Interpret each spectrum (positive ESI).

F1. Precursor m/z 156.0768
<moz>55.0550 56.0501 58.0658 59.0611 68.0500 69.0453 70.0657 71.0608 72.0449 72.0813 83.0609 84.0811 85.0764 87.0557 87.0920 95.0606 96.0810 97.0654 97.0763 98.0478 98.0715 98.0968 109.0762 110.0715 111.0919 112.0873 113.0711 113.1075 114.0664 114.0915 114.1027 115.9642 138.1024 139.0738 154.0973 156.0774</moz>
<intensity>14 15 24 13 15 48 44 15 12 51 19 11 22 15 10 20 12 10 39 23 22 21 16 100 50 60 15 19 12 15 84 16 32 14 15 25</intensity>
[M+H]+ of C6H9N3O2; best candidate, uncertain: histidine, NC(Cc1c[nH]cn1)C(=O)O. Elutes at 4.5 min.
Assigned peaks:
m/z 156.0774 precursor
m/z 139.0738 C6H9N3O+•
m/z 114.0664 C4H8N3O+ (loss of C2H2O)
m/z 113.0711 C5H9N2O+ (loss of HNCO)
m/z 112.0873 C5H10N3+ (loss of CO2)
m/z 110.0715 C5H8N3+ (loss of CH2O2)
m/z 98.0715 C4H8N3+ (loss of C2H2O2)
m/z 97.0763 C5H9N2+ (loss of CHNO2)
m/z 95.0606 C5H7N2+ (loss of CH3NO2)
m/z 87.0557 C3H7N2O+ (loss of C3H3NO)
m/z 85.0764 C4H9N2+ (loss of C2HNO2)
m/z 84.0811 C5H10N+ (loss of CN2O2)
m/z 83.0609 C4H7N2+ (loss of C2H3NO2)
m/z 72.0813 C4H10N+ (loss of C2N2O2)
m/z 72.0449 C3H6NO+ (loss of C3H4N2O)
m/z 71.0608 C3H7N2+ (loss of C3H3NO2)
m/z 70.0657 C4H8N+ (loss of C2H2N2O2)
m/z 69.0453 C3H5N2+ (loss of C3H5NO2)
m/z 68.0500 C4H6N+ (loss of C2H4N2O2)
m/z 59.0611 C2H7N2+ (loss of C4H3NO2)
m/z 58.0658 C3H8N+ (loss of C3H2N2O2)
m/z 56.0501 C3H6N+ (loss of C3H4N2O2)
m/z 55.0550 C4H7+ (loss of C2H3N3O2)
Possible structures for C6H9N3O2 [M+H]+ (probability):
histidine, NC(Cc1c[nH]cn1)C(=O)O (0.61)
other (0.39)

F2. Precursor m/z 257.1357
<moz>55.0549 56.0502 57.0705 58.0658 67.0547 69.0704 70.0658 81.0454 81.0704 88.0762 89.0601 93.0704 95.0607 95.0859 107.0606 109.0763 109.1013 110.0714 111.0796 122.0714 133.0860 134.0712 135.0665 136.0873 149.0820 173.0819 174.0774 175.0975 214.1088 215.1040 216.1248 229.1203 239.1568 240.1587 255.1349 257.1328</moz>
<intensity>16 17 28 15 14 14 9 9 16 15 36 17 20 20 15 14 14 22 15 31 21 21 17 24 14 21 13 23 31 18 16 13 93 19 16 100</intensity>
Fragments with one fitting formula: 149.0820 C7H9N4+, 136.0873 C7H10N3+, 135.0665 C6H7N4+, 134.0712 C7H8N3+, 133.0860 C6H13O3+, 122.0714 C6H8N3+, 110.0714 C5H8N3+, 109.0763 C6H9N2+, 107.0606 C6H7N2+, 95.0859 C7H11+, 95.0607 C5H7N2+, 93.0704 C7H9+, 89.0601 C4H9O2+, 88.0762 C4H10NO+, 81.0704 C6H9+, 69.0704 C5H9+, 67.0547 C5H7+. Commonly read as 133.0860 (polyethylene glycol unit), 110.0714 (histidine immonium), 89.0601 (polyethylene glycol unit), though other structures fit. Elutes at 4.6 min.

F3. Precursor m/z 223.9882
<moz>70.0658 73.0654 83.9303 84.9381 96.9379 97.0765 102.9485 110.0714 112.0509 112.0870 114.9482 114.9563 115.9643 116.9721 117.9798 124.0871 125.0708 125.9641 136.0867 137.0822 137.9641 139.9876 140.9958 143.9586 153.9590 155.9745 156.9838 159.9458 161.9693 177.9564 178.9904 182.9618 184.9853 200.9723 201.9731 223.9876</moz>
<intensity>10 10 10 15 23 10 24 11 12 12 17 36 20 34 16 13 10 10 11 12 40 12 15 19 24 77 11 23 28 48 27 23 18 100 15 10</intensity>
Reads as inorganic or metal-containing ion. Elutes at 4.5 min.

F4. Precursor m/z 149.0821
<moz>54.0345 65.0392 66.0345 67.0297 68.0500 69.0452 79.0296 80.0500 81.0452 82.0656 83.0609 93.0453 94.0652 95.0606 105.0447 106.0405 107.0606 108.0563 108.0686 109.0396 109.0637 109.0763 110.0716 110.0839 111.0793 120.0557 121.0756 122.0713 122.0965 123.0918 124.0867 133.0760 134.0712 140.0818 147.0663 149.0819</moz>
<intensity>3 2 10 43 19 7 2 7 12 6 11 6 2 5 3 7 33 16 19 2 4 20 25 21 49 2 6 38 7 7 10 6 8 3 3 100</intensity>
Composition C7H9N4+; not identified further. Elutes at 4.4 min.
Assigned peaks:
m/z 149.0819 precursor
m/z 122.0713 C6H8N3+ (loss of HCN)
m/z 110.0716 C5H8N3+ (loss of C2HN)
m/z 109.0763 C6H9N2+ (loss of CN2)
m/z 108.0686 C6H8N2+•
m/z 108.0563 C5H6N3+ (loss of C2H3N)
m/z 107.0606 C6H7N2+ (loss of CH2N2)
m/z 106.0405 C5H4N3+ (loss of C2H5N)
m/z 105.0447 C6H5N2+ (loss of CH4N2)
m/z 95.0606 C5H7N2+ (loss of C2H2N2)
m/z 93.0453 C5H5N2+ (loss of C2H4N2)
m/z 83.0609 C4H7N2+ (loss of C3H2N2)
m/z 82.0656 C5H8N+ (loss of C2HN3)
m/z 81.0452 C4H5N2+ (loss of C3H4N2)
m/z 80.0500 C5H6N+ (loss of C2H3N3)
m/z 69.0452 C3H5N2+ (loss of C4H4N2)
m/z 68.0500 C4H6N+ (loss of C3H3N3)
m/z 67.0297 C3H3N2+ (loss of C4H6N2)
m/z 66.0345 C4H4N+ (loss of C3H5N3)
m/z 54.0345 C3H4N+ (loss of C4H5N3)

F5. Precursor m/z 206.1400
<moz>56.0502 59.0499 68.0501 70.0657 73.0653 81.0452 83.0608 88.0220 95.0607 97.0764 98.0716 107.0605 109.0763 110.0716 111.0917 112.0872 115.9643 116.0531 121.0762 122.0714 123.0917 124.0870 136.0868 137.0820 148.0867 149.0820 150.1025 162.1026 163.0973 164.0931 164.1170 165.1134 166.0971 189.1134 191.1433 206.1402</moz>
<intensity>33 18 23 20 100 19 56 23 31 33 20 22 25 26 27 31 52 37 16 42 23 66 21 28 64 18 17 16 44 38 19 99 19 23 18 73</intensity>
Composition C10H16N5+; not identified further. A better scan would help confirm this. Elutes at 4.5 min.
Assigned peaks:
m/z 206.1402 precursor
m/z 189.1134 C10H13N4+ (loss of NH3)
m/z 165.1134 C8H13N4+ (loss of C2H3N)
m/z 164.0931 C7H10N5+ (loss of C3H6)
m/z 163.0973 C8H11N4+ (loss of C2H5N)
m/z 162.1026 C9H12N3+ (loss of CH4N2)
m/z 150.1025 C8H12N3+ (loss of C2H4N2)
m/z 149.0820 C7H9N4+ (loss of C3H7N)
m/z 148.0867 C8H10N3+ (loss of C2H6N2)
m/z 137.0820 C6H9N4+ (loss of C4H7N)
m/z 136.0868 C7H10N3+ (loss of C3H6N2)
m/z 124.0870 C6H10N3+ (loss of C4H6N2)
m/z 123.0917 C7H11N2+ (loss of C3H5N3)
m/z 122.0714 C6H8N3+ (loss of C4H8N2)
m/z 121.0762 C7H9N2+ (loss of C3H7N3)
m/z 112.0872 C5H10N3+ (loss of C5H6N2)
m/z 111.0917 C6H11N2+ (loss of C4H5N3)
m/z 110.0716 C5H8N3+ (loss of C5H8N2)
m/z 109.0763 C6H9N2+ (loss of C4H7N3)
m/z 107.0605 C6H7N2+ (loss of C4H9N3)
m/z 98.0716 C4H8N3+ (loss of C6H8N2)
m/z 97.0764 C5H9N2+ (loss of C5H7N3)
m/z 95.0607 C5H7N2+ (loss of C5H9N3)
m/z 83.0608 C4H7N2+ (loss of C6H9N3)
m/z 81.0452 C4H5N2+ (loss of C6H11N3)
m/z 70.0657 C4H8N+ (loss of C6H8N4)
m/z 68.0501 C4H6N+ (loss of C6H10N4)
m/z 56.0502 C3H6N+ (loss of C7H10N4)

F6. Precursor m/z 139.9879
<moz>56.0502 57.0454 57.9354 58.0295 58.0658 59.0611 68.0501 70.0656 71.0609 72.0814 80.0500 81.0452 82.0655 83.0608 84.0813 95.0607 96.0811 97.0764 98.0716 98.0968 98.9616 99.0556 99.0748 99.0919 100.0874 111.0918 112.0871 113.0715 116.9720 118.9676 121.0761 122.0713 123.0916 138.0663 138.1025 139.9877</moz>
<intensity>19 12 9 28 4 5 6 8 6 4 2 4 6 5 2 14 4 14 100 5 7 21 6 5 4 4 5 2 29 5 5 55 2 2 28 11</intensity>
No confident match or formula. Elutes at 4.5 min.

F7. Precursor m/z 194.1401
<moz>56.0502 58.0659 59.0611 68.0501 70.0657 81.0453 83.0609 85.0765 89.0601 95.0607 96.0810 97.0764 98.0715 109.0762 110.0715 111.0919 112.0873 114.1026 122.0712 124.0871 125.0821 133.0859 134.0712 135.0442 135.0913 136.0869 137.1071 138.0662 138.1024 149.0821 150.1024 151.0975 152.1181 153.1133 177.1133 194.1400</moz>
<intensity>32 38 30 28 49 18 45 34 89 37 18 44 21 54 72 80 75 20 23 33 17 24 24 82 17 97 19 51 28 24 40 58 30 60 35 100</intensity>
Ion formula probably C9H16N5+. A better scan would help confirm this. Elutes at 4.4 min.
Assigned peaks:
m/z 194.1400 precursor
m/z 153.1133 C7H13N4+ (loss of C2H3N)
m/z 152.1181 C8H14N3+ (loss of CH2N2)
m/z 151.0975 C7H11N4+ (loss of C2H5N)
m/z 150.1024 C8H12N3+ (loss of CH4N2)
m/z 149.0821 C7H9N4+ (loss of C2H7N)
m/z 138.1024 C7H12N3+ (loss of C2H4N2)
m/z 137.1071 C8H13N2+ (loss of CH3N3)
m/z 136.0869 C7H10N3+ (loss of C2H6N2)
m/z 135.0913 C8H11N2+ (loss of CH5N3)
m/z 134.0712 C7H8N3+ (loss of C2H8N2)
m/z 125.0821 C5H9N4+ (loss of C4H7N)
m/z 124.0871 C6H10N3+ (loss of C3H6N2)
m/z 122.0712 C6H8N3+ (loss of C3H8N2)
m/z 114.1026 C5H12N3+ (loss of C4H4N2)
m/z 112.0873 C5H10N3+ (loss of C4H6N2)
m/z 111.0919 C6H11N2+ (loss of C3H5N3)
m/z 110.0715 C5H8N3+ (loss of C4H8N2)
m/z 109.0762 C6H9N2+ (loss of C3H7N3)
m/z 98.0715 C4H8N3+ (loss of C5H8N2)
m/z 97.0764 C5H9N2+ (loss of C4H7N3)
m/z 96.0810 C6H10N+ (loss of C3H6N4)
m/z 95.0607 C5H7N2+ (loss of C4H9N3)
m/z 85.0765 C4H9N2+ (loss of C5H7N3)
m/z 83.0609 C4H7N2+ (loss of C5H9N3)
m/z 81.0453 C4H5N2+ (loss of C5H11N3)
m/z 70.0657 C4H8N+ (loss of C5H8N4)
m/z 68.0501 C4H6N+ (loss of C5H10N4)
m/z 59.0611 C2H7N2+ (loss of C7H9N3)
m/z 58.0659 C3H8N+ (loss of C6H8N4)
m/z 56.0502 C3H6N+ (loss of C6H10N4)

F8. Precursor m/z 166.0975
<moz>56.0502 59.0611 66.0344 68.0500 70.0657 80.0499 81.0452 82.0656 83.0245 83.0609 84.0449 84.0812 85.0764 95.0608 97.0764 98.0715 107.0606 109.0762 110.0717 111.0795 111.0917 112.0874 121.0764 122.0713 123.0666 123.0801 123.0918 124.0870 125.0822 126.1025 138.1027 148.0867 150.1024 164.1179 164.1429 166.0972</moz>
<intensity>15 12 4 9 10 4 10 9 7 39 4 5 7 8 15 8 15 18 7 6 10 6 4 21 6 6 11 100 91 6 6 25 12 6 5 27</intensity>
Ion C8H12N3O+, likely [M+H]+ of C8H11N3O; structure open. Elutes at 4.5 min.
Assigned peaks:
m/z 166.0972 precursor
m/z 148.0867 C8H10N3+ (loss of H2O)
m/z 138.1027 C7H12N3+ (loss of CO)
m/z 124.0870 C6H10N3+ (loss of C2H2O)
m/z 123.0918 C7H11N2+ (loss of HNCO)
m/z 122.0713 C6H8N3+ (loss of C2H4O)
m/z 121.0764 C7H9N2+ (loss of CH3NO)
m/z 112.0874 C5H10N3+ (loss of C3H2O)
m/z 111.0917 C6H11N2+ (loss of C2HNO)
m/z 110.0717 C5H8N3+ (loss of C3H4O)
m/z 109.0762 C6H9N2+ (loss of C2H3NO)
m/z 107.0606 C6H7N2+ (loss of C2H5NO)
m/z 98.0715 C4H8N3+ (loss of C4H4O)
m/z 97.0764 C5H9N2+ (loss of C3H3NO)
m/z 95.0608 C5H7N2+ (loss of C3H5NO)
m/z 85.0764 C4H9N2+ (loss of C4H3NO)
m/z 84.0812 C5H10N+ (loss of C3H2N2O)
m/z 84.0449 C4H6NO+ (loss of C4H6N2)
m/z 83.0609 C4H7N2+ (loss of C4H5NO)
m/z 83.0245 C3H3N2O+ (loss of C5H9N)
m/z 82.0656 C5H8N+ (loss of C3H4N2O)
m/z 81.0452 C4H5N2+ (loss of C4H7NO)
m/z 70.0657 C4H8N+ (loss of C4H4N2O)
m/z 68.0500 C4H6N+ (loss of C4H6N2O)
m/z 59.0611 C2H7N2+ (loss of C6H5NO)
m/z 56.0502 C3H6N+ (loss of C5H6N2O)
Possible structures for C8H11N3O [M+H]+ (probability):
N-(2,5-dimethylpyrimidin-4-yl)acetamide, CC(=O)Nc1nc(C)ncc1C (in silico) (0.09)
CC(=O)Nc1cnc(C)nc1C (in silico) (0.04)
CC(=O)Nc1nc(C)cnc1C (in silico) (0.04)
other (0.83)

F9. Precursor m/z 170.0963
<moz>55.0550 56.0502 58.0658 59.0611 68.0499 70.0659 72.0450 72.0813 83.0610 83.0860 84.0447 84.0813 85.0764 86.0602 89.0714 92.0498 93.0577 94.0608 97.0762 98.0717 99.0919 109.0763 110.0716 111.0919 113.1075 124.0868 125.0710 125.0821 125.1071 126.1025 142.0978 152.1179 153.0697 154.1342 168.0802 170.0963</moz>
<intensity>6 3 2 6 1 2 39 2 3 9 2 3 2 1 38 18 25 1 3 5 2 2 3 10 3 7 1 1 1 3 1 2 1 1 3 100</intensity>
Composition C12H12N+; not identified further. Elutes at 4.6 min.

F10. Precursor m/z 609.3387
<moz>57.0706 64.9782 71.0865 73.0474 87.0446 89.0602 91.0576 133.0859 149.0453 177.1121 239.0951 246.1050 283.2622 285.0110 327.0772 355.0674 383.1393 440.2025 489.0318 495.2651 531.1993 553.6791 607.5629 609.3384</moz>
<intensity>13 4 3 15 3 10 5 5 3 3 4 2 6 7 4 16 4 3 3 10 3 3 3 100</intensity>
Ion formula probably C34H50NaO8+. Another ion of the same compound would help confirm this. Elutes at 4.5 min.

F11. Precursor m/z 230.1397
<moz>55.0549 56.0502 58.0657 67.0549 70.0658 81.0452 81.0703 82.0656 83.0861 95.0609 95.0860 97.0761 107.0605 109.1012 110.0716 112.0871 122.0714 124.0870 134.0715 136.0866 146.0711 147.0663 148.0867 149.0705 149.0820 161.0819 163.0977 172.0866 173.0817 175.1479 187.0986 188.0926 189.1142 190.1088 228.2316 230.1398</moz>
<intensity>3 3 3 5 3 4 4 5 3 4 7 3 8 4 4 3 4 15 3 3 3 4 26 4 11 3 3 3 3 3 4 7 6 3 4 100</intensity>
Ion formula probably C12H16N5+. Elutes at 4.5 min.
Assigned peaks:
m/z 230.1398 precursor
m/z 190.1088 C9H12N5+ (loss of C3H4)
m/z 189.1142 C10H13N4+ (loss of C2H3N)
m/z 188.0926 C9H10N5+ (loss of C3H6)
m/z 187.0986 C10H11N4+ (loss of C2H5N)
m/z 173.0817 C9H9N4+ (loss of C3H7N)
m/z 172.0866 C10H10N3+ (loss of C2H6N2)
m/z 163.0977 C8H11N4+ (loss of C4H5N)
m/z 161.0819 C8H9N4+ (loss of C4H7N)
m/z 149.0820 C7H9N4+ (loss of C5H7N)
m/z 149.0705 C6H7N5+•
m/z 148.0867 C8H10N3+ (loss of C4H6N2)
m/z 147.0663 C7H7N4+ (loss of C5H9N)
m/z 146.0711 C8H8N3+ (loss of C4H8N2)
m/z 136.0866 C7H10N3+ (loss of C5H6N2)
m/z 134.0715 C7H8N3+ (loss of C5H8N2)
m/z 124.0870 C6H10N3+ (loss of C6H6N2)
m/z 122.0714 C6H8N3+ (loss of C6H8N2)
m/z 112.0871 C5H10N3+ (loss of C7H6N2)
m/z 110.0716 C5H8N3+ (loss of C7H8N2)
m/z 109.1012 C8H13+ (loss of C4H3N5)
m/z 107.0605 C6H7N2+ (loss of C6H9N3)
m/z 97.0761 C5H9N2+ (loss of C7H7N3)
m/z 95.0860 C7H11+ (loss of C5H5N5)
m/z 95.0609 C5H7N2+ (loss of C7H9N3)
m/z 83.0861 C6H11+ (loss of C6H5N5)
m/z 82.0656 C5H8N+ (loss of C7H8N4)
m/z 81.0703 C6H9+ (loss of C6H7N5)
m/z 81.0452 C4H5N2+ (loss of C8H11N3)
m/z 70.0658 C4H8N+ (loss of C8H8N4)
m/z 67.0549 C5H7+ (loss of C7H9N5)
m/z 58.0657 C3H8N+ (loss of C9H8N4)
m/z 56.0502 C3H6N+ (loss of C9H10N4)
m/z 55.0549 C4H7+ (loss of C8H9N5)

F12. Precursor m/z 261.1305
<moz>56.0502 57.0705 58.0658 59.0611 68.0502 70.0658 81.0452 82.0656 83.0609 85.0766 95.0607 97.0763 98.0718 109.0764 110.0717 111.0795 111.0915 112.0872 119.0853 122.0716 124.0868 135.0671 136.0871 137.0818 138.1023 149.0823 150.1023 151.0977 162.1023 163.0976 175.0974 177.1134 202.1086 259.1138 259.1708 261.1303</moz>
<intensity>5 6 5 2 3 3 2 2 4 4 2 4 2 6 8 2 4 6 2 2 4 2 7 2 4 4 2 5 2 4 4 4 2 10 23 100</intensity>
Fragments with one fitting formula: 163.0976 C8H11N4+, 162.1023 C9H12N3+, 151.0977 C7H11N4+, 150.1023 C8H12N3+, 149.0823 C7H9N4+, 138.1023 C7H12N3+, 137.0818 C6H9N4+, 136.0871 C7H10N3+, 124.0868 C6H10N3+, 122.0716 C6H8N3+, 119.0853 C9H11+, 112.0872 C5H10N3+, 111.0915 C6H11N2+, 98.0718 C4H8N3+, 97.0763 C5H9N2+. Elutes at 4.5 min.

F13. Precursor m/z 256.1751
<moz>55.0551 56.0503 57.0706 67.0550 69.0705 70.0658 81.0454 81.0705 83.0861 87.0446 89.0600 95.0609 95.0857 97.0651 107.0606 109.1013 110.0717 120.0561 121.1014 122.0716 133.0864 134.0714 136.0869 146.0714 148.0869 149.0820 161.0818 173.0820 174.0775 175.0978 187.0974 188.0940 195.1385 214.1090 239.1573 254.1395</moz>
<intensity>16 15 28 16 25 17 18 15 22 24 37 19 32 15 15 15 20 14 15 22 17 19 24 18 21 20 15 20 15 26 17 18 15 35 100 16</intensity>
Composition C10H26NO6+; not identified further. Another ion of the same compound would help confirm this. Elutes at 4.6 min.

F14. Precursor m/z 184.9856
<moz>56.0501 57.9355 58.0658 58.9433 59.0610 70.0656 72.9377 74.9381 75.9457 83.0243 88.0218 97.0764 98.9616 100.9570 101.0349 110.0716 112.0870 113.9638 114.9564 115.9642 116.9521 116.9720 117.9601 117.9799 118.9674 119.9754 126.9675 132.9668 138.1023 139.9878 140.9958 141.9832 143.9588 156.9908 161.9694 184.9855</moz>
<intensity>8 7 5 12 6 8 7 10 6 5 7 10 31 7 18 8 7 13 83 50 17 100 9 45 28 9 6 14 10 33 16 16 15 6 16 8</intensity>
Reads as inorganic or metal-containing ion. Elutes at 4.5 min.

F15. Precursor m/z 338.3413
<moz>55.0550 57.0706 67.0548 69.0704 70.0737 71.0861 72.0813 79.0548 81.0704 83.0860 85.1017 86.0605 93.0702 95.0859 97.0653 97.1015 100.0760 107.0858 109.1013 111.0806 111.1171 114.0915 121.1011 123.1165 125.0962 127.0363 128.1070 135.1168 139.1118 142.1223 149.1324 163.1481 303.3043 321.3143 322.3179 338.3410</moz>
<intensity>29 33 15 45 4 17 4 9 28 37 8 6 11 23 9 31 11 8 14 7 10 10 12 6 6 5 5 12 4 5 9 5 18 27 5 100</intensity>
Ion C22H44NO+, likely [M+H]+ of C22H43NO; structure open. Elutes at 4.5 min.
Assigned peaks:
m/z 338.3410 precursor
m/z 321.3143 C22H41O+ (loss of NH3)
m/z 303.3043 C22H39+ (loss of H2O + NH3)
m/z 163.1481 C12H19+ (loss of C10H25NO)
m/z 149.1324 C11H17+ (loss of C11H27NO)
m/z 142.1223 C8H16NO+ (loss of C14H28)
m/z 139.1118 C9H15O+ (loss of C13H29N)
m/z 135.1168 C10H15+
m/z 128.1070 C7H14NO+
m/z 125.0962 C8H13O+
m/z 123.1165 C9H15+
m/z 121.1011 C9H13+
m/z 114.0915 C6H12NO+
m/z 111.1171 C8H15+
m/z 111.0806 C7H11O+
m/z 109.1013 C8H13+
m/z 107.0858 C8H11+
m/z 100.0760 C5H10NO+
m/z 97.1015 C7H13+
m/z 97.0653 C6H9O+
m/z 95.0859 C7H11+
m/z 93.0702 C7H9+
m/z 86.0605 C4H8NO+
m/z 85.1017 C6H13+
m/z 83.0860 C6H11+
m/z 81.0704 C6H9+
m/z 79.0548 C6H7+
m/z 72.0813 C4H10N+
m/z 71.0861 C5H11+
m/z 69.0704 C5H9+
m/z 67.0548 C5H7+
m/z 57.0706 C4H9+
m/z 55.0550 C4H7+

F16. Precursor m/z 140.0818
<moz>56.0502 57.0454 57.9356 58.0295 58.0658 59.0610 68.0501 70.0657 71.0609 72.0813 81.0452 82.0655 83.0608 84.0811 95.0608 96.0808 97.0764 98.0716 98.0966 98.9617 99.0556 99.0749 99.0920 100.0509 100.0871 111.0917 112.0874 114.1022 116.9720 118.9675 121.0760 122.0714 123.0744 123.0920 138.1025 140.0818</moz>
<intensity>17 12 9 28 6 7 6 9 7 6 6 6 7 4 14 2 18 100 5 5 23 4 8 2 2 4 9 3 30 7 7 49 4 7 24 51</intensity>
Ion C6H10N3O+, likely [M+H]+ of C6H9N3O; structure open. Elutes at 4.5 min.
Assigned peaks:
m/z 140.0818 precursor
m/z 122.0714 C6H8N3+ (loss of H2O)
m/z 112.0874 C5H10N3+ (loss of CO)
m/z 99.0556 C4H7N2O+ (loss of C2H3N)
m/z 98.0716 C4H8N3+ (loss of C2H2O)
m/z 97.0764 C5H9N2+ (loss of HNCO)
m/z 95.0608 C5H7N2+ (loss of CH3NO)
m/z 84.0811 C5H10N+ (loss of CN2O)
m/z 83.0608 C4H7N2+ (loss of C2H3NO)
m/z 82.0655 C5H8N+ (loss of CH2N2O)
m/z 81.0452 C4H5N2+ (loss of C2H5NO)
m/z 72.0813 C4H10N+ (loss of C2N2O)
m/z 71.0609 C3H7N2+ (loss of C3H3NO)
m/z 70.0657 C4H8N+ (loss of C2H2N2O)
m/z 68.0501 C4H6N+ (loss of C2H4N2O)
m/z 59.0610 C2H7N2+ (loss of C4H3NO)
m/z 58.0658 C3H8N+ (loss of C3H2N2O)
m/z 58.0295 C2H4NO+ (loss of C4H6N2)
m/z 57.0454 C2H5N2+ (loss of C4H5NO)
m/z 56.0502 C3H6N+ (loss of C3H4N2O)

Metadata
Source: Mus musculus
Instrument: Q Exactive
Run type: standard
Method: C8 column, positive mode, Q Exactive
Title: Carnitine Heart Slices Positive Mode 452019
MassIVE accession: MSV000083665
